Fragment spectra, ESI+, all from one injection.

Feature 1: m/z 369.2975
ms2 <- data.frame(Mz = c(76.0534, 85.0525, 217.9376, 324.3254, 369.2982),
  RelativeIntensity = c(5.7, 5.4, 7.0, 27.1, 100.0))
Ion formula C20H42NaO4+; adduct and structure open. This ion alone may not settle the call. tR 8.0 min.

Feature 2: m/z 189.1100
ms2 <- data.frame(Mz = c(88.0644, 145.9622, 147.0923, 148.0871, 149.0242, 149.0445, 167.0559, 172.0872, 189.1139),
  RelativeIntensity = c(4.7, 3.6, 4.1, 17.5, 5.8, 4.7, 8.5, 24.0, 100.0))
No confident formula. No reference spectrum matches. tR 7.5 min.

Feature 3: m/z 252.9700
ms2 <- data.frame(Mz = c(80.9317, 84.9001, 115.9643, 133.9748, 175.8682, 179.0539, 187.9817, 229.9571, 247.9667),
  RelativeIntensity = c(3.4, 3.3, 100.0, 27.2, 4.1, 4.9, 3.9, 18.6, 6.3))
Reads as inorganic or metal-containing ion. tR 9.8 min.

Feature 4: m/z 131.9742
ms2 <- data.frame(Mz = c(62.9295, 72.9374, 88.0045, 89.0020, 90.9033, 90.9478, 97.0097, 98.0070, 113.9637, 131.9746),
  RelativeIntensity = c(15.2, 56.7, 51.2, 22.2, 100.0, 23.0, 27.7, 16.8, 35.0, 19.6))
Reads as inorganic or metal-containing ion. tR 6.8 min.

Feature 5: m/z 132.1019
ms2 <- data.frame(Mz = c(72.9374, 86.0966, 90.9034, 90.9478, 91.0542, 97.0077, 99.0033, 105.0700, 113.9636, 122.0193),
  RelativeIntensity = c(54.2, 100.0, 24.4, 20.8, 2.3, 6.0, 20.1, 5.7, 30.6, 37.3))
Likely formula C6H13NO2 ([M+H]+, ion C6H14NO2+). Much of the strong signal is not assigned to this ion. tR 3.6 min.

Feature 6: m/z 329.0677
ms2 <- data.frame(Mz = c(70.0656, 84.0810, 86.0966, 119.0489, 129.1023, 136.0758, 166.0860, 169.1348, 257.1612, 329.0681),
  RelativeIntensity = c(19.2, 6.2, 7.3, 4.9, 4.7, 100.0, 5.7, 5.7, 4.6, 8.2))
Likely formula C13H14N4O3S ([M+Na]+, ion C13H14N4NaO3S+). This ion alone may not settle the call. tR 2.4 min.
Annotated peaks: 70.0656 C4H8N+; 84.0810 C5H10N+; 119.0489 C8H7O+; 136.0758 C8H10NO+; 166.0860 C9H12NO2+; 329.0681 precursor

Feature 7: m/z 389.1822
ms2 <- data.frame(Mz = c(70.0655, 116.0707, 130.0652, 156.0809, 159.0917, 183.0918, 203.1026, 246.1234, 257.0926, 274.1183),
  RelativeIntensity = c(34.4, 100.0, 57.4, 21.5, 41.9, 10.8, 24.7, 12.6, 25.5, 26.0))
[M+H]+ of C19H24N4O5; probably NC(Cc1c[nH]c2ccccc12)C(=O)NC(CO)C(=O)N1CCCC1C(=O)O or a near isomer. Class: Carboxylic acids and derivatives. tR 2.4 min.
Annotated peaks: 70.0655 C4H8N+; 116.0707 C5H10NO2+; 130.0652 C9H8N+; 156.0809 C11H10N+; 159.0917 C10H11N2+; 183.0918 C12H11N2+; 203.1026 C8H15N2O4+; 246.1234 C13H16N3O2+; 257.0926 C14H13N2O3+; 274.1183 C14H16N3O3+
Ranked candidates for C19H24N4O5 [M+H]+: NC(Cc1c[nH]c2ccccc12)C(=O)NC(CO)C(=O)N1CCCC1C(=O)O (0.76); something else (0.24)

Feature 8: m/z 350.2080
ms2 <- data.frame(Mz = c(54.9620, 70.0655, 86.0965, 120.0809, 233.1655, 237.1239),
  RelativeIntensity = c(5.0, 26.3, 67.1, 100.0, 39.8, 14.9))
Tentatively Phe-Ile-Ala, CCC(C)C(NC(=O)C(N)Cc1ccccc1)C(=O)NC(C)C(=O)O or a related isomer (C18H27N3O4, [M+H]+). Class: Polypeptides. tR 2.6 min.
Annotated peaks: 70.0655 C4H8N+; 86.0965 C5H12N+; 120.0809 C8H10N+; 233.1655 C14H21N2O+; 237.1239 C12H17N2O3+
Ranked candidates for C18H27N3O4 [M+H]+: Phe-Ile-Ala, CCC(C)C(NC(=O)C(N)Cc1ccccc1)C(=O)NC(C)C(=O)O (0.06); Leu-Phe-Ala, CC(C)CC(N)C(=O)NC(Cc1ccccc1)C(=O)NC(C)C(=O)O (0.06); Ile-Phe-Ala, CCC(C)C(N)C(=O)NC(Cc1ccccc1)C(=O)NC(C)C(=O)O (0.04); Phe-Ala-Ile, CCC(C)C(NC(=O)C(C)NC(=O)C(N)Cc1ccccc1)C(=O)O (0.03); something else (0.81)

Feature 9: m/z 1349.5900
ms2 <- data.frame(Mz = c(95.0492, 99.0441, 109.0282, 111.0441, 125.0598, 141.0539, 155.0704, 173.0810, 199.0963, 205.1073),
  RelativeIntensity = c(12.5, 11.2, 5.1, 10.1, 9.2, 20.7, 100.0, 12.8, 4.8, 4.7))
Small ions: 173.0810 C8H13O4+, 155.0704 C8H11O3+, 125.0598 C7H9O2+, 111.0441 C6H7O2+, 109.0282 C6H5O2+, 99.0441 C5H7O2+, 95.0492 C6H7O+. No confident formula. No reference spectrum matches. tR 5.2 min.

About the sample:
Organism: Homo sapiens
Mass spectrometer: Q Exactive
Preparation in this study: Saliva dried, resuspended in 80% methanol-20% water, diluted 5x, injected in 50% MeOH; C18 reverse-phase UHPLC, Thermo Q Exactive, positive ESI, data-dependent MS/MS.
Sample metadata: material: saliva; extract: 80% methanol; time: waking
Title: SEED - Saliva Dataset
